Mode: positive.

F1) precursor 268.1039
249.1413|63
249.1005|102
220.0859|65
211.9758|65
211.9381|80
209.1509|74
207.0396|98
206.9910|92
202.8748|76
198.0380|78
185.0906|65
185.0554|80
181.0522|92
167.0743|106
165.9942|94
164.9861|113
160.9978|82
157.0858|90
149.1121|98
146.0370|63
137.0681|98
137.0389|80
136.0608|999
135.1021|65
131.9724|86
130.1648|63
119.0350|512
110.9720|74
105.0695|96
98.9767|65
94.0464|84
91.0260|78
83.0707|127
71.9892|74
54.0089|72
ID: [M+H]+ of C10H13N5O4; a weak lead is Adenosine, Nc1ncnc2c1ncn2C1OC(CO)C(O)C1O or something close to it. Likely class: Purine nucleosides. Estimated probability 0.52. tR 0.6 min.
Candidates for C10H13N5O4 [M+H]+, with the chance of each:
Adenosine, Nc1ncnc2c1ncn2C1OC(CO)C(O)C1O (24%)
2-(hydroxymethyl)-5-(2-imino-1H-purin-9-yl)oxolane-3,4-diol, N=c1nc2c(c[nH]1)ncn2C1OC(CO)C(O)C1O (4%)
not listed (72%)
Assigned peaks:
119.0350 C5H3N4+ loss of C5H11NO4
185.0554 C7H9N2O4+ loss of C3H5N3
207.0396 C9H7N2O4+ loss of CH7N3

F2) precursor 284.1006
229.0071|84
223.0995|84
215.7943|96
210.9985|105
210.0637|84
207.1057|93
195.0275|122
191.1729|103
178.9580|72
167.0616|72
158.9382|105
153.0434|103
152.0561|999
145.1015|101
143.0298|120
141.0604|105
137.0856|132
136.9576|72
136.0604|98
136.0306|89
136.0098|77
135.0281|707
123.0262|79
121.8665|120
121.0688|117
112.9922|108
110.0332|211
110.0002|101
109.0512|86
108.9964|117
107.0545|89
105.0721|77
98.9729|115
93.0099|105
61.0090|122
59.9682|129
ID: Best ion formula, uncertain: C10H14N5O5+. Likely class: Purine nucleosides. Estimated probability 0.66. tR 0.7 min.
Candidates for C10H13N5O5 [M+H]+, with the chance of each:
Guanosine, Nc1nc2c(ncn2C2OC(CO)C(O)C2O)c(=O)[nH]1 (24%)
not listed (76%)
Assigned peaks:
109.0512 C4H5N4+ loss of C6H9NO5
135.0281 C4H7O5+ loss of C6H7N5
136.0604 C4H10NO4+ loss of C6H4N4O
152.0561 C5H6N5O+ loss of C5H8O4

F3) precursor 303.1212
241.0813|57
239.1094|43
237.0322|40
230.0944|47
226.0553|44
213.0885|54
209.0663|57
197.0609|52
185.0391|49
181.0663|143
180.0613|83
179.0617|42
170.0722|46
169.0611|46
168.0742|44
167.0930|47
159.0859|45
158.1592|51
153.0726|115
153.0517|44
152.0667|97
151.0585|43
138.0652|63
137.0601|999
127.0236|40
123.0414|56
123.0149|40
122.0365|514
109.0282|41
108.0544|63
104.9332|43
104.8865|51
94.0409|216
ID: C17H19O5+; most likely C17H18O5 as [M+H]+. No structure assigned. A better scan would help confirm this. Estimated probability 0.79. tR 2.6 min.
Assigned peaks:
94.0409 C6H6O+•
109.0282 C6H5O2+ loss of C11H14O3
122.0365 C7H6O2+•
137.0601 C8H9O2+ loss of C9H10O3
197.0609 C13H9O2+ loss of C4H10O3

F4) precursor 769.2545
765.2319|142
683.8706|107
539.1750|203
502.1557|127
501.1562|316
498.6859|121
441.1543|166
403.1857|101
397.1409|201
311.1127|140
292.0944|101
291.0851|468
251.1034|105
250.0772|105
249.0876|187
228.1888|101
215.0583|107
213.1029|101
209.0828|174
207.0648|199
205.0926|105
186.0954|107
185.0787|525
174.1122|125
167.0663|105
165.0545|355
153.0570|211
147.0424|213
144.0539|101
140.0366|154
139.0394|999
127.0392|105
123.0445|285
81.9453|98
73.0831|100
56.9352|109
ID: Best ion formula, uncertain: C35H45O19+. Estimated probability 0.81. tR 2.6 min.
Assigned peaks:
123.0445 C7H7O2+
127.0392 C6H7O3+
139.0394 C7H7O3+
165.0545 C9H9O3+
207.0648 C11H11O4+
291.0851 C15H15O6+
292.0944 C15H16O6+•
311.1127 C15H19O7+
397.1409 C26H21O4+
441.1543 C24H25O8+
502.1557 C18H30O16+•
539.1750 C25H31O13+

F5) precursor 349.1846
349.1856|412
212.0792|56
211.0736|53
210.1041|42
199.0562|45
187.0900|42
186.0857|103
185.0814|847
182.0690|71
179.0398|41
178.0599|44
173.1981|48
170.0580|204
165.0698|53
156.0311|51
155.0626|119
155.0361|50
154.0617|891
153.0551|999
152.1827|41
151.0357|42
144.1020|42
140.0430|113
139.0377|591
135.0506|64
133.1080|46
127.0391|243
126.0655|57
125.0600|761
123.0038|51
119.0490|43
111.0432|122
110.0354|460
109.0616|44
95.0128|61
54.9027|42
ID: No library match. No confident formula. Small ions: 153.0551 C8H9O3+, 125.0600 C7H9O2+, 95.0128 C5H3O2+. tR 2.7 min.

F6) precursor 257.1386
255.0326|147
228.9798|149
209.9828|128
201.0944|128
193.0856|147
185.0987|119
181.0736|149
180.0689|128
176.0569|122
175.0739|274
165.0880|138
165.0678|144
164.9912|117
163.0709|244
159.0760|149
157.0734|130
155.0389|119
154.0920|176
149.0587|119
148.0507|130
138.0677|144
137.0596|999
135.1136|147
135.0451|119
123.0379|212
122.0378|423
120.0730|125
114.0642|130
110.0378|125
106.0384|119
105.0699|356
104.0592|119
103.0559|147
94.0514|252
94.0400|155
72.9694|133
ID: Best ion formula, uncertain: C13H21O5+. Much of the strong signal is not assigned to this ion. tR 2.7 min.

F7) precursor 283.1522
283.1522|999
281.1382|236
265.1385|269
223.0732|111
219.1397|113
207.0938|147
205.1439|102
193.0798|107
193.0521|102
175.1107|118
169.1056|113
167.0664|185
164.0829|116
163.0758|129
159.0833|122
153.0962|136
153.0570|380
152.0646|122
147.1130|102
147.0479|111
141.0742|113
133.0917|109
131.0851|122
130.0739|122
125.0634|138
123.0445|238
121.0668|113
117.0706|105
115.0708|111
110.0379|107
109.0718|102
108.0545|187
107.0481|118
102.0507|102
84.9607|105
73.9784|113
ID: Best ion formula, uncertain: C15H23O5+. The call may need more than this one scan. Much of the strong signal is not assigned to this ion. tR 2.8 min.

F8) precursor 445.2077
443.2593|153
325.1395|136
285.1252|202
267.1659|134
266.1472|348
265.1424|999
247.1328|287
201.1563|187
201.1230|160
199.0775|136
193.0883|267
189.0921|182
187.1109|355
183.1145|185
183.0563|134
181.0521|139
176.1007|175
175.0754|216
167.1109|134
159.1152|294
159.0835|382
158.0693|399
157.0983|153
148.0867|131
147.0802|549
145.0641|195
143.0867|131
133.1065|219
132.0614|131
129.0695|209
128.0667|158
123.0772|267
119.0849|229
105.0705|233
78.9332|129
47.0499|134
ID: Likely dihydrophaseic acid 4-O-glucoside, CC(C=CC1(O)C2(C)COC1(C)CC(OC1OC(CO)C(O)C(O)C1O)C2)=CC(=O)O or a close isomer (C21H32O10, [M+H]+). Much of the strong signal is not assigned to this ion. tR 2.9 min.

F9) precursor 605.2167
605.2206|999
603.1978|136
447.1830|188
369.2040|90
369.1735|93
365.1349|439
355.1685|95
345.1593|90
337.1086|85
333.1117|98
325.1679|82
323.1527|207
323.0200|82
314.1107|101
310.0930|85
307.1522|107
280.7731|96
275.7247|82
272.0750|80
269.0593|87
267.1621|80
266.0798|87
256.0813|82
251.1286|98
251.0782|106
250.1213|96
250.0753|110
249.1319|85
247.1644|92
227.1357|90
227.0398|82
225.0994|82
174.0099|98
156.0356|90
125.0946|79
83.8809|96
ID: Best ion formula, uncertain: C28H38NaO13+. A better scan would help confirm this. Estimated probability 0.72. tR 3.0 min.
Candidates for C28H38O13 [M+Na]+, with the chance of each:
Lyoniresinol 9'-glucoside, COc1cc(C2c3c(cc(OC)c(O)c3OC)CC(CO)C2COC2OC(CO)C(O)C(O)C2O)cc(OC)c1O (35%)
not listed (65%)
Assigned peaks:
125.0946 C6H14NaO+
227.0398 C6H11O9+
249.1319 C11H21O6+
250.1213 C14H18O4+•
251.1286 C14H19O4+
266.0798 C13H14O6+•
333.1117 C19H18NaO4+
337.1086 C11H22NaO10+
355.1685 C25H23O2+
365.1349 C20H22NaO5+
369.1735 C15H29O10+
605.2206 precursor

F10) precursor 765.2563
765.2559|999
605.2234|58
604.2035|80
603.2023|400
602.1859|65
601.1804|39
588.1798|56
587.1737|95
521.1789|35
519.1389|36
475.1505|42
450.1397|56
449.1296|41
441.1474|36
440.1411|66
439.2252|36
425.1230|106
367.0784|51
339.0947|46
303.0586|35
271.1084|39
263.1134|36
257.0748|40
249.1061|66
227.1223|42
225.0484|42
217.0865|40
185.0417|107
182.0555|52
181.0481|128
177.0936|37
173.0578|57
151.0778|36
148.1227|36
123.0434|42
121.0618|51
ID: [M+Na]+ of C34H46O18; a weak lead is Eleutheroside E, COc1cc(C2OCC3C(c4cc(OC)c(OC5OC(CO)C(O)C(O)C5O)c(OC)c4)OCC23)cc(OC)c1OC1OC(CO)C(O)C(O)C1O or something close to it. Estimated probability 0.61. tR 3.0 min.
Candidates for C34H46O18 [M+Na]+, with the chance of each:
Eleutheroside E, COc1cc(C2OCC3C(c4cc(OC)c(OC5OC(CO)C(O)C(O)C5O)c(OC)c4)OCC23)cc(OC)c1OC1OC(CO)C(O)C(O)C1O (61%)
COc1cc(C2OCC3C(c4cc(OC)c(OC5OC(OC)C(O)C(O)C5O)c(OC)c4)OCC23)cc(OC)c1OC1OC(CO)C(O)C(O)C1O (14%)
COc1cc(C2OCC3C(c4ccc(OC)c(OC5OC(CO)C(O)C(O)C5O)c4OC)OCC23)cc(OC)c1OC1OC(CO)C(O)C(O)C1O (6%)
COc1cc(C2OCC3C(c4cc(OC)c(OC5OC(CO)C(O)C(O)C5O)c(OC)c4)OCC23)cc(CO)c1OC1OC(CO)C(O)C(O)C1O (5%)
not listed (14%)
Assigned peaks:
121.0618 C6H10NaO+
123.0434 C7H7O2+
173.0578 C9H10NaO2+
181.0481 C7H10NaO4+
185.0417 C6H10NaO5+
217.0865 C13H13O3+
263.1134 C11H19O7+
271.1084 C18H16NaO+
367.0784 C18H16NaO7+
439.2252 C28H32NaO3+
440.1411 C22H25NaO8+•
441.1474 C13H29O16+
449.1296 C18H25O13+
521.1789 C27H30NaO9+
587.1737 C27H32NaO13+ loss of C7H14O5
588.1798 C27H33NaO13+•
602.1859 C26H34O16+•
603.2023 C28H36NaO13+ loss of C6H10O5
765.2559 precursor

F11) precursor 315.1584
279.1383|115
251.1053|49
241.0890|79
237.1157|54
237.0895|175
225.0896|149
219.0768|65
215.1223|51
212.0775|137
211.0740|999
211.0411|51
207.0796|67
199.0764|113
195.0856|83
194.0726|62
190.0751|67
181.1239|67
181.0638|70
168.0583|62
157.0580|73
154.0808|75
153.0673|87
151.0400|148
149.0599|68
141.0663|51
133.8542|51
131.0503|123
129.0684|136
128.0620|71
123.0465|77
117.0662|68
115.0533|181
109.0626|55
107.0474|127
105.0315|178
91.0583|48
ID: C19H23O4+; most likely C19H22O4 as [M+H]+. No structure assigned. A better scan would help confirm this. Estimated probability 0.75. tR 3.1 min.
Assigned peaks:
115.0533 C9H7+
149.0599 C9H9O2+ loss of C10H14O2
181.0638 C13H9O+ loss of C6H14O3
199.0764 C13H11O2+ loss of C6H12O2
211.0740 C14H11O2+ loss of C5H12O2
225.0896 C15H13O2+ loss of C4H10O2
237.0895 C16H13O2+ loss of C3H10O2
251.1053 C17H15O2+ loss of C2H8O2
279.1383 C19H19O2+ loss of 2 H2O

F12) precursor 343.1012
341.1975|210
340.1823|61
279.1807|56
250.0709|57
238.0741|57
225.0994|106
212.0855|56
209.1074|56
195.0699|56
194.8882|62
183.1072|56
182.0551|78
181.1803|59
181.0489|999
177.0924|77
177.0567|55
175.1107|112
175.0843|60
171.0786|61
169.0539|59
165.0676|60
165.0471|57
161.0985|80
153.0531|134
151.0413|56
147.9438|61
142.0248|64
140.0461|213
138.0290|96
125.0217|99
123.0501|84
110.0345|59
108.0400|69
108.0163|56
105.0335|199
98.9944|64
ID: C15H19O9+; most likely C15H18O9 as [M+H]+. No structure assigned. A better scan would help confirm this. Estimated probability 0.74. tR 3.1 min.
Assigned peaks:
105.0335 C7H5O+
140.0461 C7H8O3+•
175.1107 C12H15O+ loss of C3H4O8
181.0489 C9H9O4+ loss of C6H10O5

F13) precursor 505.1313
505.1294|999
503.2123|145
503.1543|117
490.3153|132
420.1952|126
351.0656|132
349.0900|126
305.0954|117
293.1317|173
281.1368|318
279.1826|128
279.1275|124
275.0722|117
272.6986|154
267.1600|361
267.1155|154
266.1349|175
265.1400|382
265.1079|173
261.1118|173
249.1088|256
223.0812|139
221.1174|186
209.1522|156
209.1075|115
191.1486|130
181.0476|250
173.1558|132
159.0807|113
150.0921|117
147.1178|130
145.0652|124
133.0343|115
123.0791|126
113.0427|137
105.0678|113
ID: Best ion formula, uncertain: C22H26NaO12+. tR 3.1 min.

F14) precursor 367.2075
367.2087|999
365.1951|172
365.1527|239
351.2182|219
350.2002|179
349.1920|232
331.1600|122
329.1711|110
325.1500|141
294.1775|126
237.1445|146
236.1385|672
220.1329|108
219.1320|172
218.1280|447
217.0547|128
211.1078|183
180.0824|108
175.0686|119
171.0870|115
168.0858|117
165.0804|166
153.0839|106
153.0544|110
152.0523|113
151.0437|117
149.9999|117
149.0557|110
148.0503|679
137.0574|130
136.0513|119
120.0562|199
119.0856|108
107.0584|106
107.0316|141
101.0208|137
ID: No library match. No confident formula. Small ions: 171.0870 C6H11N4O2+, 119.0856 C9H11+. tR 3.2 min.

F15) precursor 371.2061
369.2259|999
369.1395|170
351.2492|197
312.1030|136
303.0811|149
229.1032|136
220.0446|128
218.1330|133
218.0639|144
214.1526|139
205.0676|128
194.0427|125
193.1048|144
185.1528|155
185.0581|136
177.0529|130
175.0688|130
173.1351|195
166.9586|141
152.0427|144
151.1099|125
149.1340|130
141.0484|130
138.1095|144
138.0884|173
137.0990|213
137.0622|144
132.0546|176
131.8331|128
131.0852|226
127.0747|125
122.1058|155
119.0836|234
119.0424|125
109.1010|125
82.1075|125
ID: Best ion formula, uncertain: C19H31O7+. Much of the strong signal is not assigned to this ion. tR 3.2 min.

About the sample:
Source given for the study: Homo sapiens
Acquired on: maXis
Study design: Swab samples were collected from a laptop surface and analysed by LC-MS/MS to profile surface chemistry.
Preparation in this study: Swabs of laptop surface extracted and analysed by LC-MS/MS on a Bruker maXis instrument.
Material: laptop surface swab
Setting: laptop surface
Data set: laptop v3
Keywords: Laptop
